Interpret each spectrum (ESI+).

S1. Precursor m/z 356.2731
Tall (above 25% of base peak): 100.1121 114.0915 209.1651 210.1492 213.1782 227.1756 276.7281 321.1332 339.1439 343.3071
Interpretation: By mass alone: 114.0915 C6H12NO+, 100.1121 C6H14N+. No confident formula. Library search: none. RT 5.2 min.

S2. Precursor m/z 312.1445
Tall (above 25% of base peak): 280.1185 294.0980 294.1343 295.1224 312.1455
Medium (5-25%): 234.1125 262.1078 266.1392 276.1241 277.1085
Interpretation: C15H22NO6+; most likely C15H21NO6 as [M+H]+. No structure assigned. RT 3.7 min.
Fragment ions: 234.1125 C13H16NO3+ loss of C2H6O3 | 262.1078 C14H16NO4+ loss of CH6O2 | 266.1392 C14H20NO4+ loss of CH2O2 | 276.1241 C15H18NO4+ loss of 2 H2O | 277.1085 C15H17O5+ loss of H2O + NH3 | 280.1185 C14H18NO5+ loss of CH4O | 294.1343 C15H20NO5+ loss of H2O | 312.1455 precursor
Structure candidates for C15H21NO6 [M+H]+, most likely first: Domoic acid, CC(=CC=CC(C)C(=O)O)C1CNC(C(=O)O)C1CC(=O)O 0.20 | not listed 0.80

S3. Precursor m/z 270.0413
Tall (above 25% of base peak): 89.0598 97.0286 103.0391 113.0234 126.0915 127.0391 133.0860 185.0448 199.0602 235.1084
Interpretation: By mass alone: 127.0391 C6H7O3+, 113.0234 C5H5O3+, 103.0391 C4H7O3+, 97.0286 C5H5O2+, 89.0598 C4H9O2+. No confident formula. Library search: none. RT 0.8 min.

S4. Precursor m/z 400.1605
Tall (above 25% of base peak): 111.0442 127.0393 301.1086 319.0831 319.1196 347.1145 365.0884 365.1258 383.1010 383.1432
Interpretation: Composition C18H26NO9+; not identified further. RT 2.1 min.
Fragment ions: 111.0442 C6H7O2+ | 127.0393 C6H7O3+ | 301.1086 C17H17O5+ loss of CH9NO4

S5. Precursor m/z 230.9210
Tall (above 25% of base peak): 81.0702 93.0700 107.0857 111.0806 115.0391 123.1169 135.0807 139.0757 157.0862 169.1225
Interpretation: No confident formula. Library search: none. RT 4.3 min.

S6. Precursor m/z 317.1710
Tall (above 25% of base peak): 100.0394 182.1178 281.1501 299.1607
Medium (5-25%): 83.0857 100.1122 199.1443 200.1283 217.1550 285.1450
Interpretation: Likely O=C(O)CCC(=O)NCCCCCCNC(=O)CCC(=O)O (C14H24N2O6, [M+H]+). Class: Carboxylic acids and derivatives. RT 3.4 min.
Fragment ions: 83.0857 C6H11+ | 100.0394 C4H6NO2+ | 100.1122 C6H14N+ | 182.1178 C10H16NO2+ | 199.1443 C10H19N2O2+ | 200.1283 C10H18NO3+ (piece *CCCCCCNC(=O)CCC(=O)O) | 217.1550 C10H21N2O3+ (piece *NCCCCCCNC(=O)CCC(=O)O) | 281.1501 C14H21N2O4+ loss of 2 H2O | 285.1450 C13H21N2O5+ loss of CH4O | 299.1607 C14H23N2O5+ loss of H2O
Structure candidates for C14H24N2O6 [M+H]+, most likely first: O=C(O)CCC(=O)NCCCCCCNC(=O)CCC(=O)O 0.71 | not listed 0.29

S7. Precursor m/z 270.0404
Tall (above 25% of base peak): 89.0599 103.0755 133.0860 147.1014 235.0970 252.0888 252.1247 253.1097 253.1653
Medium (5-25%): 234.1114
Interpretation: By mass alone: 89.0599 C4H9O2+. No confident formula. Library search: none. RT 3.2 min.

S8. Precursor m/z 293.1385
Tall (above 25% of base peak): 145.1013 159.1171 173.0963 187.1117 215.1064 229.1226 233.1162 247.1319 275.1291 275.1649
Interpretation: Neutral losses: H2O to 275.1291, CH2O2 to 247.1319, CH2O2 + H2O to 229.1226. By mass alone: 159.1171 C12H15+, 145.1013 C11H13+. No confident formula. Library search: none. RT 0.3 min.

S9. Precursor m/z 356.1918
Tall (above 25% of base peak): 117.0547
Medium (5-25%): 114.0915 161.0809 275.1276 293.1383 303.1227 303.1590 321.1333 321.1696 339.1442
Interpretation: Tentatively COC(=O)COCCOCCOCCOCCOCC(=O)OC or a related isomer (C14H26O9, [M+NH4]+). RT 4.9 min.
Fragment ions: 117.0547 C5H9O3+ | 161.0809 C7H13O4+
Structure candidates for C14H26O9 [M+NH4]+, most likely first: COC(=O)COCCOCCOCCOCCOCC(=O)OC 0.08 | O=C(O)CCOCCOCCOCCOCCOCCC(=O)O 0.05 | not listed 0.87

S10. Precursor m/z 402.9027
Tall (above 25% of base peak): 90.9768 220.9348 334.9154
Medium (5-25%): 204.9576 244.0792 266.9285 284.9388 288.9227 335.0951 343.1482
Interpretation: Reads as inorganic or metal-containing ion. RT 0.6 min.

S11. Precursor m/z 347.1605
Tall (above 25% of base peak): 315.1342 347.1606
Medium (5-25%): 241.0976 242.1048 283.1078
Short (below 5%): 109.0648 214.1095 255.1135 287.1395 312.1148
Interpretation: Tentatively COc1cc(-c2nc3c(n2O)C(=O)CC(C)(C)C3)cc(OC)c1OC or a related isomer (C18H22N2O5, [M+H]+). RT 3.8 min.
Fragment ions: 241.0976 C14H13N2O2+ | 255.1135 C15H15N2O2+ loss of C3H8O3 | 283.1078 C16H15N2O3+ loss of C2H8O2 | 287.1395 C16H19N2O3+ loss of C2H4O2 | 315.1342 C17H19N2O4+ loss of CH4O | 347.1606 precursor

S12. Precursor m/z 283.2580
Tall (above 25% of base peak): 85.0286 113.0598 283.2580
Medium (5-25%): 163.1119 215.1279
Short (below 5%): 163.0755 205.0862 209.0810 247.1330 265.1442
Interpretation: No confident formula. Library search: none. RT 5.1 min.

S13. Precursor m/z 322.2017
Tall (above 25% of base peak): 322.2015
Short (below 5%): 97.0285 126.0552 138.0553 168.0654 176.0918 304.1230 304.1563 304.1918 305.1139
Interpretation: Best ion formula, uncertain: C18H28NO4+. RT 0.7 min.
Fragment ions: 97.0285 C5H5O2+ | 126.0552 C6H8NO2+ | 138.0553 C7H8NO2+ | 168.0654 C8H10NO3+ | 176.0918 C7H14NO4+ | 304.1918 C18H26NO3+ loss of H2O | 322.2015 precursor

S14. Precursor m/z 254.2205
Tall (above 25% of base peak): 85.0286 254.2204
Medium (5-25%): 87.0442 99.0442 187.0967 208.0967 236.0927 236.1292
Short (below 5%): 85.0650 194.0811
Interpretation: No confident formula. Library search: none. RT 3.3 min.

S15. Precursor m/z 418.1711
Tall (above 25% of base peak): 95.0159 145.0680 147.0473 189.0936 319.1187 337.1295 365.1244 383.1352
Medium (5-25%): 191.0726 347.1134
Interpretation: Composition C18H28NO10+; not identified further. RT 4.1 min.

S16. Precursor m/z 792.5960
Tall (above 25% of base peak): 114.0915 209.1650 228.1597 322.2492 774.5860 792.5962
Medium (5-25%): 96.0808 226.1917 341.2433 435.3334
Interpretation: Neutral losses: H2O to 774.5860. By mass alone: 114.0915 C6H12NO+, 96.0808 C6H10N+. No confident formula. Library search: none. RT 5.4 min.

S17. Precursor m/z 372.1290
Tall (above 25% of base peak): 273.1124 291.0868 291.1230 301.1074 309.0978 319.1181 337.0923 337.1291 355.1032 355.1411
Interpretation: Composition C16H22NO9+; not identified further. RT 3.1 min.
Fragment ions: 291.0868 C15H15O6+ loss of CH7NO3 | 309.0978 C15H17O7+ loss of CH5NO2 | 337.0923 C16H17O8+ loss of H2O + NH3 | 355.1032 C16H19O9+ loss of NH3

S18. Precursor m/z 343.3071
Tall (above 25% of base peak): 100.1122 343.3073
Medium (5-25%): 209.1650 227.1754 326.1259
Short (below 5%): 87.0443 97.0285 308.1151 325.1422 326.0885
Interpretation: Tentatively N,N'-bis(6-aminohexyl)hexanediamide, NCCCCCCNC(=O)CCCCC(=O)NCCCCCCN or a related isomer (C18H38N4O2, [M+H]+). RT 2.0 min.
Fragment ions: 87.0443 C4H7O2+ | 97.0285 C5H5O2+ | 100.1122 C6H14N+ | 227.1754 C12H23N2O2+ | 343.3073 precursor
Structure candidates for C18H38N4O2 [M+H]+, most likely first: N,N'-bis(6-aminohexyl)hexanediamide, NCCCCCCNC(=O)CCCCC(=O)NCCCCCCN 0.35 | not listed 0.65

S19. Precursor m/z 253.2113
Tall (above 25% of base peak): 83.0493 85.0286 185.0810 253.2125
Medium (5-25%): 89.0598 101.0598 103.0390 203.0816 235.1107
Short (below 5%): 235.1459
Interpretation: No confident formula. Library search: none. RT 0.7 min.

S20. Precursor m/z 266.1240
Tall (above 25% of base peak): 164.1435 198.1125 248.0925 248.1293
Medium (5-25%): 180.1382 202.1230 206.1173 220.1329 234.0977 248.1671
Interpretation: Composition C10H20NO7+; not identified further. A better scan would help confirm this. RT 0.7 min.

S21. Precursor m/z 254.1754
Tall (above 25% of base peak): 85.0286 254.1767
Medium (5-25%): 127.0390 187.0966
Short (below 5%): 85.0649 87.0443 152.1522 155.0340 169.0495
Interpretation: Best ion formula, uncertain: C14H24NO3+. RT 1.6 min.
Fragment ions: 85.0286 C4H5O2+ | 127.0390 C6H7O3+ | 254.1767 precursor

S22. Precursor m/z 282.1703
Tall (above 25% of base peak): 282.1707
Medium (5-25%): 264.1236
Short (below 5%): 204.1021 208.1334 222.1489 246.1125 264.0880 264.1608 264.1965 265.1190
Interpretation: Best ion formula, uncertain: C15H24NO4+. RT 0.7 min.

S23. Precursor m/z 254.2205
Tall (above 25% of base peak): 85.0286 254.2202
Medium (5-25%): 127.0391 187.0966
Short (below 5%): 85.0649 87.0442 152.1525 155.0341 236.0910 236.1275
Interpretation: No confident formula. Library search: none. RT 1.6 min.

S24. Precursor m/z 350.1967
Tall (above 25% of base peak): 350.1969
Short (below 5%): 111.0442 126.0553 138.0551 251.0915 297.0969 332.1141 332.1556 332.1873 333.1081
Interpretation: C19H28NO5+; most likely C19H27NO5 as [M+H]+. No structure assigned. A better scan would help confirm this. RT 0.8 min.
Fragment ions: 111.0442 C6H7O2+ | 126.0553 C6H8NO2+ | 138.0551 C7H8NO2+ | 251.0915 C13H15O5+ loss of C6H13N | 332.1873 C19H26NO4+ loss of H2O | 350.1969 precursor

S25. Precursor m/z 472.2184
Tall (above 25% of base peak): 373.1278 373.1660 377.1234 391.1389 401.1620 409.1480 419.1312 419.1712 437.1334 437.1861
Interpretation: C22H34NO10+; most likely C22H30O10 as [M+NH4]+. No structure assigned. RT 5.0 min.
Fragment ions: 373.1278 C20H21O7+ loss of C2H13NO3 | 373.1660 C21H25O6+ loss of CH9NO4 | 377.1234 C19H21O8+ loss of C3H13NO2 | 391.1389 C20H23O8+ loss of C2H11NO2 | 409.1480 C20H25O9+ loss of C2H9NO | 419.1712 C22H27O8+ loss of 2 H2O + NH3

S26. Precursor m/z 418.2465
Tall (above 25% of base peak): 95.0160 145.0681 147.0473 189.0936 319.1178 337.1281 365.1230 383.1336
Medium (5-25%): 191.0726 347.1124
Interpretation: No confident formula. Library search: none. RT 4.2 min.

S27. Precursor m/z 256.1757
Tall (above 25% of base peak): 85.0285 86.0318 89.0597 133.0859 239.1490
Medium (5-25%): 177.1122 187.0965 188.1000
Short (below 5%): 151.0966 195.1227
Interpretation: Best ion formula, uncertain: C10H26NO6+. This ion alone may not settle the call. RT 2.5 min.
Fragment ions: 85.0285 C4H5O2+ | 89.0597 C4H9O2+ | 133.0859 C6H13O3+ | 151.0966 C6H15O4+ | 177.1122 C8H17O4+ loss of C2H9NO2 | 239.1490 C10H23O6+ loss of NH3

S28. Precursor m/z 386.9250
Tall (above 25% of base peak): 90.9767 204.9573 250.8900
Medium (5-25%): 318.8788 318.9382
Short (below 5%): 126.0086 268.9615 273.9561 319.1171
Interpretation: Reads as inorganic or metal-containing ion. RT 0.6 min.

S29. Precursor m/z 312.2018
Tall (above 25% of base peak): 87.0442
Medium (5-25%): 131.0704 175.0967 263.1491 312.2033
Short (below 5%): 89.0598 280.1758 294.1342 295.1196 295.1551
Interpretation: C13H30NO7+; most likely C13H26O7 as [M+NH4]+. No structure assigned. A better scan would help confirm this. RT 4.0 min.
Fragment ions: 87.0442 C4H7O2+ | 89.0598 C4H9O2+ | 131.0704 C6H11O3+ | 263.1491 C12H23O6+ loss of CH7NO | 280.1758 C12H26NO6+ loss of CH4O | 312.2033 precursor

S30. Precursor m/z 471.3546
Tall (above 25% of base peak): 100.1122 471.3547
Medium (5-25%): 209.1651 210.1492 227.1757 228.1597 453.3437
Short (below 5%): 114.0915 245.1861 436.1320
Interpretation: Tentatively NCCCCCCNC(=O)CCCCC(=O)NCCCCCCNC(=O)CCCCC(=O)O or a related isomer (C24H46N4O5, [M+H]+). RT 0.7 min.
Fragment ions: 100.1122 C6H14N+ | 114.0915 C6H12NO+ | 209.1651 C12H21N2O+ | 210.1492 C12H20NO2+ | 227.1757 C12H23N2O2+ | 228.1597 C12H22NO3+ | 245.1861 C12H25N2O3+ | 453.3437 C24H45N4O4+ loss of H2O | 471.3547 precursor
Structure candidates for C24H46N4O5 [M+H]+, most likely first: NCCCCCCNC(=O)CCCCC(=O)NCCCCCCNC(=O)CCCCC(=O)O 0.22 | not listed 0.78

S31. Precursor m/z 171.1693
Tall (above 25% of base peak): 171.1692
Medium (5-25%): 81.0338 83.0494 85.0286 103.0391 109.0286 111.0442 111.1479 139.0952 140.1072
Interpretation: Neutral losses: C2H4O2 to 111.1479. No confident formula. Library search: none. RT 0.6 min.

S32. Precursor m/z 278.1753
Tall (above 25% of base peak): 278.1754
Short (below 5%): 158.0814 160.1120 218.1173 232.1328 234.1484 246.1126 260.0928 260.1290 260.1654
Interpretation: Best ion formula, uncertain: C16H24NO3+. RT 0.7 min.
Fragment ions: 158.0814 C7H12NO3+ | 160.1120 C11H14N+ | 218.1173 C13H16NO2+ loss of C3H8O | 232.1328 C14H18NO2+ loss of C2H6O | 234.1484 C14H20NO2+ loss of C2H4O | 260.1654 C16H22NO2+ loss of H2O | 278.1754 precursor

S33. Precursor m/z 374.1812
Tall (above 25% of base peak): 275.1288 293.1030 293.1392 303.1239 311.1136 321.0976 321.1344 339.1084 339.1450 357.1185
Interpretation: C17H28NO8+; most likely C17H24O8 as [M+NH4]+. No structure assigned. RT 4.1 min.
Fragment ions: 275.1288 C16H19O4+ loss of CH9NO4 | 293.1030 C15H17O6+ loss of C2H11NO2 | 293.1392 C16H21O5+ loss of CH7NO3 | 303.1239 C17H19O5+ loss of H9NO3 | 311.1136 C15H19O7+ loss of C2H9NO | 321.1344 C17H21O6+ loss of 2 H2O + NH3 | 339.1450 C17H23O7+ loss of H2O + NH3

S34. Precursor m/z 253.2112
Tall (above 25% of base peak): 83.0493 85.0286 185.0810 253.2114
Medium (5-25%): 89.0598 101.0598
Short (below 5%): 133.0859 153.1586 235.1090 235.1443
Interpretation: No confident formula. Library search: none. RT 3.0 min.

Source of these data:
Source given for the study: environmental samples
MS platform: Q Exactive
Study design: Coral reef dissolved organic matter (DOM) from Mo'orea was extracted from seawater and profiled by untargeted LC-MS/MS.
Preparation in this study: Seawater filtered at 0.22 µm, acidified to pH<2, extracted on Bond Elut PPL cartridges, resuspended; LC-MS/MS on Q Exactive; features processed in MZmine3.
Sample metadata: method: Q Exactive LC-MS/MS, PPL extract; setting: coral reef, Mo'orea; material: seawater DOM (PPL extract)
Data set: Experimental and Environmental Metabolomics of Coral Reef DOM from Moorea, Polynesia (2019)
